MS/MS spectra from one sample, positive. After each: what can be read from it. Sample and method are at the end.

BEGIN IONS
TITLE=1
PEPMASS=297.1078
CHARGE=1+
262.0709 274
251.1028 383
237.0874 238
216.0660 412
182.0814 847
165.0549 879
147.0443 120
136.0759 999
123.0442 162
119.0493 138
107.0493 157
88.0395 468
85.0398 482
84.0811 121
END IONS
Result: [M+H]+ of C13H16N2O6; probably Aspartyltyrosine, NC(CC(=O)O)C(=O)NC(Cc1ccc(O)cc1)C(=O)O or a near isomer. Class: Carboxylic acids and derivatives. RT = 26 s.
Chance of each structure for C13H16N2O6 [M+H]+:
  Aspartyltyrosine, NC(CC(=O)O)C(=O)NC(Cc1ccc(O)cc1)C(=O)O 77%
  NC(CC(=O)NC(Cc1ccc(O)cc1)C(=O)O)C(=O)O 3%
  not listed 20%
Peak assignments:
  262.0709 = C13H12NO5+
  251.1028 = C12H15N2O4+
  237.0874 = C11H13N2O4+
  216.0660 = C12H10NO3+
  182.0814 = C9H12NO3+
  165.0549 = C9H9O3+
  147.0443 = C9H7O2+
  136.0759 = C8H10NO+
  123.0442 = C7H7O2+
  119.0493 = C8H7O+
  107.0493 = C7H7O+
  88.0395 = C3H6NO2+
  85.0398 = C3H5N2O+
  84.0811 = C5H10N+

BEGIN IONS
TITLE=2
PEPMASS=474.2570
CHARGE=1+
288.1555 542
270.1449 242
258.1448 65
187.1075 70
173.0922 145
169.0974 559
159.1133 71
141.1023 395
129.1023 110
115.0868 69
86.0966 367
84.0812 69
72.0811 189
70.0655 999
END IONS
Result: Ion formula probably C20H36N5O8+. RT = 26 s.
Chance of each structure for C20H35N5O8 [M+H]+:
  CC(NC(=O)C1CCCN1C(=O)C(CO)NC(=O)C(N)C(C)C)C(=O)NC(C(=O)O)C(C)O (in silico) 15%
  not listed 85%
Peak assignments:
  288.1555 = C12H22N3O5+
  270.1449 = C12H20N3O4+
  258.1448 = C11H20N3O4+
  187.1075 = C8H15N2O3+
  173.0922 = C7H13N2O3+
  169.0974 = C8H13N2O2+
  159.1133 = C7H15N2O2+
  141.1023 = C7H13N2O+
  129.1023 = C6H13N2O+
  115.0868 = C5H11N2O+
  86.0966 = C5H12N+
  84.0812 = C5H10N+
  72.0811 = C4H10N+
  70.0655 = C4H8N+

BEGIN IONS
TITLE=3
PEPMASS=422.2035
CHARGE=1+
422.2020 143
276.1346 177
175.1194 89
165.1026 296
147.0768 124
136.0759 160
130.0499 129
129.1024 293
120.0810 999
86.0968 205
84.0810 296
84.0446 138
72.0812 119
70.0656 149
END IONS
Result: [M+H]+ of C19H27N5O6; probably Phe-Gln-Gln, NC(=O)CCC(NC(=O)C(CCC(N)=O)NC(=O)C(N)Cc1ccccc1)C(=O)O or a near isomer. Class: Polypeptides. RT = 27 s.
Chance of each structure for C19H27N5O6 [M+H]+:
  Phe-Gln-Gln, NC(=O)CCC(NC(=O)C(CCC(N)=O)NC(=O)C(N)Cc1ccccc1)C(=O)O 76%
  not listed 24%
Peak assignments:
  422.2020 = precursor
  276.1346 = C14H18N3O3+
  175.1194 = C6H15N4O2+
  165.1026 = C9H13N2O+
  147.0768 = C5H11N2O3+
  136.0759 = C8H10NO+
  130.0499 = C5H8NO3+
  129.1024 = C6H13N2O+
  120.0810 = C8H10N+
  86.0968 = C5H12N+
  84.0810 = C5H10N+
  84.0446 = C4H6NO+
  72.0812 = C4H10N+
  70.0656 = C4H8N+

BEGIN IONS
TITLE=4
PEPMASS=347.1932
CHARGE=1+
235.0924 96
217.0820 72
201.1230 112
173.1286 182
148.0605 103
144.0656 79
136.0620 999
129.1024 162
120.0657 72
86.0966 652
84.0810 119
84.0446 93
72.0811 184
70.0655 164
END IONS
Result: Ion formula probably C14H27N4O6+. RT = 28 s.
Peak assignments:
  235.0924 = C8H15N2O6+
  217.0820 = C8H13N2O5+
  201.1230 = C9H17N2O3+
  173.1286 = C8H17N2O2+
  148.0605 = C5H10NO4+
  144.0656 = C6H10NO3+
  129.1024 = C6H13N2O+
  120.0657 = C4H10NO3+
  86.0966 = C5H12N+
  84.0810 = C5H10N+
  84.0446 = C4H6NO+
  72.0811 = C4H10N+
  70.0655 = C4H8N+

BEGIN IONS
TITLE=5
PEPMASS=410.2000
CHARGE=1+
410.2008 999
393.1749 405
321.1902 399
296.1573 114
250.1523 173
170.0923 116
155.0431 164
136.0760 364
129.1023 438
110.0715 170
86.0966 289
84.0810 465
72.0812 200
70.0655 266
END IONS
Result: C16H29N5NaO6+; most likely C16H29N5O6 as [M+Na]+. No structure assigned. A better scan would help confirm this. RT = 28 s.
Peak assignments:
  410.2008 = precursor
  393.1749 = C16H26N4NaO6+
  321.1902 = C14H26N4NaO3+
  170.0923 = C7H12N3O2+
  155.0431 = C4H8N2NaO3+
  136.0760 = C8H10NO+
  129.1023 = C6H13N2O+
  110.0715 = C5H8N3+
  86.0966 = C5H12N+
  84.0810 = C5H10N+
  72.0812 = C4H10N+
  70.0655 = C4H8N+

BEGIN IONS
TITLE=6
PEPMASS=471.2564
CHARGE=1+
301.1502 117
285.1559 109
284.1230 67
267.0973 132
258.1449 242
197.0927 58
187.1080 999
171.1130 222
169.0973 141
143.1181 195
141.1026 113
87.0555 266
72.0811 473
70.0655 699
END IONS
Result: C20H35N6O7+; most likely C20H34N6O7 as [M+H]+. No structure assigned. Class: Polypeptides. RT = 28 s.
Peak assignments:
  301.1502 = C12H21N4O5+
  285.1559 = C12H21N4O4+
  267.0973 = C12H15N2O5+
  258.1449 = C11H20N3O4+
  197.0927 = C9H13N2O3+
  187.1080 = C8H15N2O3+
  171.1130 = C8H15N2O2+
  169.0973 = C8H13N2O2+
  143.1181 = C7H15N2O+
  141.1026 = C7H13N2O+
  87.0555 = C3H7N2O+
  72.0811 = C4H10N+
  70.0655 = C4H8N+

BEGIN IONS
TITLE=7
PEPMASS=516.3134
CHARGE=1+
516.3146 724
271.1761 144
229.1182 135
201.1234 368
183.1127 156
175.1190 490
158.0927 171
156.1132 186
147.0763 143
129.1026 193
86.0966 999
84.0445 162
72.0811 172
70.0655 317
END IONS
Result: Composition C22H42N7O7+; not identified further. Class: Polypeptides. A better scan would help confirm this. RT = 29 s.
Peak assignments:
  516.3146 = precursor
  271.1761 = C12H23N4O3+
  229.1182 = C10H17N2O4+
  201.1234 = C9H17N2O3+
  183.1127 = C9H15N2O2+
  175.1190 = C6H15N4O2+
  158.0927 = C6H12N3O2+
  156.1132 = C7H14N3O+
  147.0763 = C5H11N2O3+
  129.1026 = C6H13N2O+
  86.0966 = C5H12N+
  84.0445 = C4H6NO+
  72.0811 = C4H10N+
  70.0655 = C4H8N+

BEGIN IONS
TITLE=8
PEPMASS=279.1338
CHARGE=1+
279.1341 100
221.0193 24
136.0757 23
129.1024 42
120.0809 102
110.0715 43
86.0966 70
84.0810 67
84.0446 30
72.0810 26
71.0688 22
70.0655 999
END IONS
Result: Tentatively prolyltyrosine, O=C(O)C(Cc1ccc(O)cc1)NC(=O)C1CCCN1 or a related isomer (C14H18N2O4, [M+H]+). Class: Carboxylic acids and derivatives. RT = 29 s.
Chance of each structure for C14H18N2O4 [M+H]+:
  prolyltyrosine, O=C(O)C(Cc1ccc(O)cc1)NC(=O)C1CCCN1 65%
  not listed 35%
Peak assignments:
  279.1341 = precursor
  129.1024 = C6H13N2O+
  120.0809 = C8H10N+
  86.0966 = C5H12N+
  84.0810 = C5H10N+
  70.0655 = C4H8N+

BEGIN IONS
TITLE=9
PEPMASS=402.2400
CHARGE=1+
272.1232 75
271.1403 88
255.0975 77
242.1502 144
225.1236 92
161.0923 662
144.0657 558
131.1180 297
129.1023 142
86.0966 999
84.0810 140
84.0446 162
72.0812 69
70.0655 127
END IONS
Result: Low-mass fragments fit 161.0923 C6H13N2O3+, 144.0657 C6H10NO3+, 131.1180 C6H15N2O+, 129.1023 C6H13N2O+, 86.0966 C5H12N+, 84.0810 C5H10N+, 84.0446 C4H6NO+, 72.0812 C4H10N+, 70.0655 C4H8N+. Formula: undetermined. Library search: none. RT = 29 s

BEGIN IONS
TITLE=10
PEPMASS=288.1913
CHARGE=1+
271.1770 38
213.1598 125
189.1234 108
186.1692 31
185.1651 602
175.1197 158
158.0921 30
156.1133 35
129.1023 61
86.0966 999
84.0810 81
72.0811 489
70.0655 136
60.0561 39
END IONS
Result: Tentatively Ile-Val-Gly, CCC(C)C(N)C(=O)NC(C(=O)NCC(=O)O)C(C)C or a related isomer (C13H25N3O4, [M+H]+). Class: Polypeptides. RT = 32 s.
Chance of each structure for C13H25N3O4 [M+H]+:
  Ile-Val-Gly, CCC(C)C(N)C(=O)NC(C(=O)NCC(=O)O)C(C)C 43%
  Val-Ile-Gly, CCC(C)C(NC(=O)C(N)C(C)C)C(=O)NCC(=O)O 4%
  not listed 53%
Peak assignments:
  213.1598 = C11H21N2O2+
  189.1234 = C8H17N2O3+
  185.1651 = C10H21N2O+
  129.1023 = C6H13N2O+
  86.0966 = C5H12N+
  84.0810 = C5H10N+
  72.0811 = C4H10N+
  70.0655 = C4H8N+

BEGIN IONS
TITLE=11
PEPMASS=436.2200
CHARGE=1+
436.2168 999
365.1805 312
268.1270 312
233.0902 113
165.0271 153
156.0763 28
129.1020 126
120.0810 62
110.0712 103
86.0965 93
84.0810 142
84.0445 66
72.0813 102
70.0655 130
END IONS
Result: Low-mass fragments fit 156.0763 C6H10N3O2+, 120.0810 C8H10N+, 110.0712 C5H8N3+, 86.0965 C5H12N+, 84.0810 C5H10N+, 84.0445 C4H6NO+, 72.0813 C4H10N+, 70.0655 C4H8N+. Formula: undetermined. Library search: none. RT = 33 s

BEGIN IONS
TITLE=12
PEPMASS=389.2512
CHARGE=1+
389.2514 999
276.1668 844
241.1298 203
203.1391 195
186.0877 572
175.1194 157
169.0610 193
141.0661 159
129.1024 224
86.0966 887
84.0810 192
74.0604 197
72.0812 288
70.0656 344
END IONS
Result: Ion formula probably C16H33N6O5+. RT = 34 s.
Peak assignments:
  389.2514 = precursor
  276.1668 = C10H22N5O4+
  241.1298 = C10H17N4O3+
  203.1391 = C9H19N2O3+
  186.0877 = C7H12N3O3+
  175.1194 = C6H15N4O2+
  169.0610 = C7H9N2O3+
  141.0661 = C6H9N2O2+
  129.1024 = C6H13N2O+
  86.0966 = C5H12N+
  84.0810 = C5H10N+
  74.0604 = C3H8NO+
  72.0812 = C4H10N+
  70.0656 = C4H8N+

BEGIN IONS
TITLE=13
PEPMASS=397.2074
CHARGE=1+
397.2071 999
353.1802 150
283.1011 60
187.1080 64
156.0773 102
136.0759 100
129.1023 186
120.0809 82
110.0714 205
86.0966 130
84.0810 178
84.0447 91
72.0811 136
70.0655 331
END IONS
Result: Ion formula probably C16H30N4NaO6+. RT = 35 s.
Peak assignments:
  397.2071 = precursor
  353.1802 = C14H26N4NaO5+
  283.1011 = C9H16N4NaO5+
  187.1080 = C8H15N2O3+
  156.0773 = C6H10N3O2+
  136.0759 = C8H10NO+
  129.1023 = C6H13N2O+
  120.0809 = C8H10N+
  110.0714 = C5H8N3+
  86.0966 = C5H12N+
  84.0810 = C5H10N+
  84.0447 = C4H6NO+
  72.0811 = C4H10N+
  70.0655 = C4H8N+

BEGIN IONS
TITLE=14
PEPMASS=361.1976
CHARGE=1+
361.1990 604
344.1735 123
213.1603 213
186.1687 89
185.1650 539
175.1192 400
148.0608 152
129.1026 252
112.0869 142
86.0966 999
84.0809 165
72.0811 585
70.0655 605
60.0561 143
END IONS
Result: Ion formula probably C17H25N6O3+. Class: Carboxylic acids and derivatives. RT = 37 s.
Chance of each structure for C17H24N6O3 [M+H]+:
  N=C(N)NCCCC(N)C(=O)NC(Cc1c[nH]c2ccccc12)C(=O)O 39%
  tryptophylarginine, NC(N)=NCCCC(NC(=O)C(N)Cc1c[nH]c2ccccc12)C(=O)O 3%
  not listed 58%
Peak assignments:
  361.1990 = precursor
  344.1735 = C17H22N5O3+
  213.1603 = C11H21N2O2+
  185.1650 = C10H21N2O+
  175.1192 = C6H15N4O2+
  129.1026 = C6H13N2O+
  112.0869 = C5H10N3+
  86.0966 = C5H12N+
  84.0809 = C5H10N+
  72.0811 = C4H10N+
  70.0655 = C4H8N+

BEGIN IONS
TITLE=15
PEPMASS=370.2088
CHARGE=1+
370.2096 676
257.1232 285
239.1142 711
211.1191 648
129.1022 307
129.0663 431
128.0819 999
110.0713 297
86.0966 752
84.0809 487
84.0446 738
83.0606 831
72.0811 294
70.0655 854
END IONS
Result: Ion formula probably C16H28N5O5+. RT = 37 s.
Peak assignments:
  370.2096 = precursor
  239.1142 = C10H15N4O3+
  211.1191 = C9H15N4O2+
  129.1022 = C6H13N2O+
  129.0663 = C5H9N2O2+
  128.0819 = C5H10N3O+
  110.0713 = C5H8N3+
  86.0966 = C5H12N+
  84.0809 = C5H10N+
  84.0446 = C4H6NO+
  83.0606 = C4H7N2+
  72.0811 = C4H10N+
  70.0655 = C4H8N+

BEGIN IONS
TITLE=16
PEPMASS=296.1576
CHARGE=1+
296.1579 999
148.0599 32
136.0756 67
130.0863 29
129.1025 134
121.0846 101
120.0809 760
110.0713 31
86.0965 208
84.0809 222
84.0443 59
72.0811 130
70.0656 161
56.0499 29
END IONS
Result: C12H23N3NaO4+; most likely C12H23N3O4 as [M+Na]+. No structure assigned. A better scan would help confirm this. RT = 38 s.
Peak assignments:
  296.1579 = precursor
  148.0599 = C5H10NO4+
  136.0756 = C8H10NO+
  129.1025 = C6H13N2O+
  120.0809 = C8H10N+
  110.0713 = C5H8N3+
  86.0965 = C5H12N+
  84.0809 = C5H10N+
  84.0443 = C4H6NO+
  72.0811 = C4H10N+
  70.0656 = C4H8N+

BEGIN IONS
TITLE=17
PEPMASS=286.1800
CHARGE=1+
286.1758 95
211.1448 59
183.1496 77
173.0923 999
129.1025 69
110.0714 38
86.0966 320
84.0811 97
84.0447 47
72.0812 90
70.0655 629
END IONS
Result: Low-mass fragments fit 86.0966 C5H12N+, 84.0811 C5H10N+, 72.0812 C4H10N+, 70.0655 C4H8N+. Formula: undetermined. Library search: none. RT = 39 s

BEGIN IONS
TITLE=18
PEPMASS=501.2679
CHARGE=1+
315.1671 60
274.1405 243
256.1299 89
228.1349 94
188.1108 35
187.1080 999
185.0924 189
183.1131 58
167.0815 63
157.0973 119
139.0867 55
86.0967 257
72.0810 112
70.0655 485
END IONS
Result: Ion formula probably C21H37N6O8+. Class: Polypeptides. RT = 39 s.
Peak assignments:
  315.1671 = C13H23N4O5+
  274.1405 = C11H20N3O5+
  256.1299 = C11H18N3O4+
  228.1349 = C10H18N3O3+
  187.1080 = C8H15N2O3+
  185.0924 = C8H13N2O3+
  183.1131 = C9H15N2O2+
  167.0815 = C8H11N2O2+
  157.0973 = C7H13N2O2+
  139.0867 = C7H11N2O+
  86.0967 = C5H12N+
  72.0810 = C4H10N+
  70.0655 = C4H8N+

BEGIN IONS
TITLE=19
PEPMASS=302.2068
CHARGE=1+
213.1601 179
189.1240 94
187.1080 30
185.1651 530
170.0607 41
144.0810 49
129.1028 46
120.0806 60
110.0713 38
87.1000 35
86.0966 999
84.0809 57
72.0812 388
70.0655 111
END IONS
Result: Tentatively Ile-Val-Ala, CCC(C)C(N)C(=O)NC(C(=O)NC(C)C(=O)O)C(C)C or a related isomer (C14H27N3O4, [M+H]+). RT = 40 s.
Chance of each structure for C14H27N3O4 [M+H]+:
  Ile-Val-Ala, CCC(C)C(N)C(=O)NC(C(=O)NC(C)C(=O)O)C(C)C 24%
  Val-Ile-Ala, CCC(C)C(NC(=O)C(N)C(C)C)C(=O)NC(C)C(=O)O 4%
  Leu-Val-Ala, CC(C)CC(N)C(=O)NC(C(=O)NC(C)C(=O)O)C(C)C 3%
  not listed 69%
Peak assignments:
  213.1601 = C11H21N2O2+
  189.1240 = C8H17N2O3+
  185.1651 = C10H21N2O+
  144.0810 = C10H10N+
  129.1028 = C6H13N2O+
  120.0806 = C8H10N+
  86.0966 = C5H12N+
  84.0809 = C5H10N+
  72.0812 = C4H10N+
  70.0655 = C4H8N+

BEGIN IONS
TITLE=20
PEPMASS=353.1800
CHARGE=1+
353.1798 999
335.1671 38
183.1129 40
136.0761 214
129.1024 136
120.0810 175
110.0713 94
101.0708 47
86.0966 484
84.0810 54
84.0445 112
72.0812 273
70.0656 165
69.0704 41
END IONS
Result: Low-mass fragments fit 136.0761 C8H10NO+, 129.1024 C6H13N2O+, 120.0810 C8H10N+, 110.0713 C5H8N3+, 101.0708 C4H9N2O+, 86.0966 C5H12N+, 84.0810 C5H10N+, 84.0445 C4H6NO+, 72.0812 C4H10N+, 70.0656 C4H8N+, 69.0704 C5H9+. Formula: undetermined. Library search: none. RT = 40 s

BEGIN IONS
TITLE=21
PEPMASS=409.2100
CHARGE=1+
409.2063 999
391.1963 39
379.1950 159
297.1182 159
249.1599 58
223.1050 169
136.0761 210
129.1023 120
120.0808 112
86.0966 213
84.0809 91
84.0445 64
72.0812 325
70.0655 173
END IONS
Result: Low-mass fragments fit 136.0761 C8H10NO+, 129.1023 C6H13N2O+, 120.0808 C8H10N+, 86.0966 C5H12N+, 84.0809 C5H10N+, 84.0445 C4H6NO+, 72.0812 C4H10N+, 70.0655 C4H8N+. Formula: undetermined. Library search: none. RT = 41 s

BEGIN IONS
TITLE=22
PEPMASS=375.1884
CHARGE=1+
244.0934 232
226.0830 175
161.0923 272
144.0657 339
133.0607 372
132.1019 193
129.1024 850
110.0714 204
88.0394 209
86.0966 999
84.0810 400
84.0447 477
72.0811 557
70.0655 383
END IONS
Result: C15H27N4O7+; most likely C15H26N4O7 as [M+H]+. No structure assigned. RT = 41 s.
Chance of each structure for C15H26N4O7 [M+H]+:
  Gln-Asp-Ile, CCC(C)C(NC(=O)C(CC(=O)O)NC(=O)C(N)CCC(N)=O)C(=O)O 7%
  Asn-Glu-Ile, CCC(C)C(NC(=O)C(CCC(=O)O)NC(=O)C(N)CC(N)=O)C(=O)O 3%
  not listed 90%
Peak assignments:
  244.0934 = C9H14N3O5+
  226.0830 = C9H12N3O4+
  161.0923 = C6H13N2O3+
  144.0657 = C6H10NO3+
  133.0607 = C4H9N2O3+
  132.1019 = C6H14NO2+
  129.1024 = C6H13N2O+
  110.0714 = C5H8N3+
  88.0394 = C3H6NO2+
  86.0966 = C5H12N+
  84.0810 = C5H10N+
  84.0447 = C4H6NO+
  72.0811 = C4H10N+
  70.0655 = C4H8N+

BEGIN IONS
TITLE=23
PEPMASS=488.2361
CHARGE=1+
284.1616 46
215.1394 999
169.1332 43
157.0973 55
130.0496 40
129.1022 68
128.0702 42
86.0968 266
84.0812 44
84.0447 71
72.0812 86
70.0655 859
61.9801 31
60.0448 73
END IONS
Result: C20H34N5O9+; most likely C20H33N5O9 as [M+H]+. No structure assigned. RT = 41 s.
Peak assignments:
  284.1616 = C13H22N3O4+
  215.1394 = C10H19N2O3+
  169.1332 = C9H17N2O+
  157.0973 = C7H13N2O2+
  130.0496 = C5H8NO3+
  129.1022 = C6H13N2O+
  128.0702 = C6H10NO2+
  86.0968 = C5H12N+
  84.0812 = C5H10N+
  84.0447 = C4H6NO+
  72.0812 = C4H10N+
  70.0655 = C4H8N+
  60.0448 = C2H6NO+

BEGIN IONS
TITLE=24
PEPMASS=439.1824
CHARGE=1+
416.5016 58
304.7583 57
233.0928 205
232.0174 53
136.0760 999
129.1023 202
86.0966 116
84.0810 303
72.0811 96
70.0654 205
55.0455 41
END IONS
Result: C19H27N4O8+; most likely C19H26N4O8 as [M+H]+. No structure assigned. RT = 42 s.
Peak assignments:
  233.0928 = C12H13N2O3+
  136.0760 = C8H10NO+
  129.1023 = C6H13N2O+
  86.0966 = C5H12N+
  84.0810 = C5H10N+
  72.0811 = C4H10N+
  70.0654 = C4H8N+

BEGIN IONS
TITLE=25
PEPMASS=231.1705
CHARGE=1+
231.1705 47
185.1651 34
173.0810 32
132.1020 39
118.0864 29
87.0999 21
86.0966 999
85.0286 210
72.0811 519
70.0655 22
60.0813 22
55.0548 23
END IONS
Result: Tentatively H-Ile-Val-OH, CCC(C)C(N)C(=O)NC(C(=O)O)C(C)C or a related isomer (C11H22N2O3, [M+H]+). Class: Carboxylic acids and derivatives. RT = 43 s.
Chance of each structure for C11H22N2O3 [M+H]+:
  H-Ile-Val-OH, CCC(C)C(N)C(=O)NC(C(=O)O)C(C)C 51%
  Leucylvaline, CC(C)CC(N)C(=O)NC(C(=O)O)C(C)C 6%
  not listed 43%
Peak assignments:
  231.1705 = precursor
  86.0966 = C5H12N+
  85.0286 = C4H5O2+
  72.0811 = C4H10N+

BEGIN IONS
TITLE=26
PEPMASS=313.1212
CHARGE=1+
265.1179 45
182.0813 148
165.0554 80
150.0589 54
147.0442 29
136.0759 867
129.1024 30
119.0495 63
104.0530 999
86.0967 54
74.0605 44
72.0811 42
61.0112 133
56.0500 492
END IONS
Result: [M+H]+ of C14H20N2O4S; probably Methionyl-tyrosine, CSCCC(N)C(=O)NC(Cc1ccc(O)cc1)C(=O)O or a near isomer. Class: Carboxylic acids and derivatives. RT = 43 s.
Chance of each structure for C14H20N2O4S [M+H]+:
  Methionyl-tyrosine, CSCCC(N)C(=O)NC(Cc1ccc(O)cc1)C(=O)O 75%
  Tyr-Met, CSCCC(NC(=O)C(N)Cc1ccc(O)cc1)C(=O)O 3%
  not listed 22%
Peak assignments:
  265.1179 = C13H17N2O4+
  182.0813 = C9H12NO3+
  165.0554 = C9H9O3+
  150.0589 = C5H12NO2S+
  136.0759 = C8H10NO+
  119.0495 = C8H7O+
  104.0530 = C4H10NS+
  86.0967 = C5H12N+
  74.0605 = C3H8NO+
  72.0811 = C4H10N+
  61.0112 = C2H5S+
  56.0500 = C3H6N+

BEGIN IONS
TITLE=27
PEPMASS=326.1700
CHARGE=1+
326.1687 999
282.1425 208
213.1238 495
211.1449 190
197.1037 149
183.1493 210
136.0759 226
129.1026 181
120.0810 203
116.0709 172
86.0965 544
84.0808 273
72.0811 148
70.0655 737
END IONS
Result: C13H25N3NaO5+; most likely C13H25N3O5 as [M+Na]+. No structure assigned. RT = 43 s.
Peak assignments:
  326.1687 = precursor
  282.1425 = C11H21N3NaO4+
  213.1238 = C10H17N2O3+
  211.1449 = C11H19N2O2+
  183.1493 = C10H19N2O+
  136.0759 = C8H10NO+
  129.1026 = C6H13N2O+
  120.0810 = C8H10N+
  116.0709 = C5H10NO2+
  86.0965 = C5H12N+
  84.0808 = C5H10N+
  72.0811 = C4H10N+
  70.0655 = C4H8N+

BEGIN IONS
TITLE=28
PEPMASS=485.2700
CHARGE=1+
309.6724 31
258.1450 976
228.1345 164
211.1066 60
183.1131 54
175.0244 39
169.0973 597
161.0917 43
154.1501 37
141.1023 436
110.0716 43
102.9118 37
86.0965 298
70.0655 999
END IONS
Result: C21H37N6O7+; most likely C21H36N6O7 as [M+H]+. No structure assigned. Class: Polypeptides. RT = 44 s.
Peak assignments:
  258.1450 = C11H20N3O4+
  228.1345 = C10H18N3O3+
  183.1131 = C9H15N2O2+
  169.0973 = C8H13N2O2+
  161.0917 = C6H13N2O3+
  141.1023 = C7H13N2O+
  110.0716 = C5H8N3+
  86.0965 = C5H12N+
  70.0655 = C4H8N+

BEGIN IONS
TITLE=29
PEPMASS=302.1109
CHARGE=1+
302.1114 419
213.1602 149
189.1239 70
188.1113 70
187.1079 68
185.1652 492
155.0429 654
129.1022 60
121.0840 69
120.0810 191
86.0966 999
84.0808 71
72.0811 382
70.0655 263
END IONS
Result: Tentatively Phe-Asn, NC(=O)CC(NC(=O)C(N)Cc1ccccc1)C(=O)O or a related isomer (C13H17N3O4, [M+Na]+). Class: Carboxylic acids and derivatives. RT = 45 s.
Chance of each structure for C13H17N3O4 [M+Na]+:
  Phe-Asn, NC(=O)CC(NC(=O)C(N)Cc1ccccc1)C(=O)O 55%
  not listed 45%
Peak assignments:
  302.1114 = precursor
  187.1079 = C8H15N2O3+
  155.0429 = C4H8N2NaO3+
  129.1022 = C6H13N2O+
  120.0810 = C8H10N+
  86.0966 = C5H12N+
  84.0808 = C5H10N+
  72.0811 = C4H10N+
  70.0655 = C4H8N+

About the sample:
Sample origin: Mus musculus
MS platform: Q Exactive
Extract: methanol-water (1:1)
Method: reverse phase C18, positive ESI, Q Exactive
Material: stomach
Project: ABX 3D Mouse Plates 1-16
Tags: 3DMouse
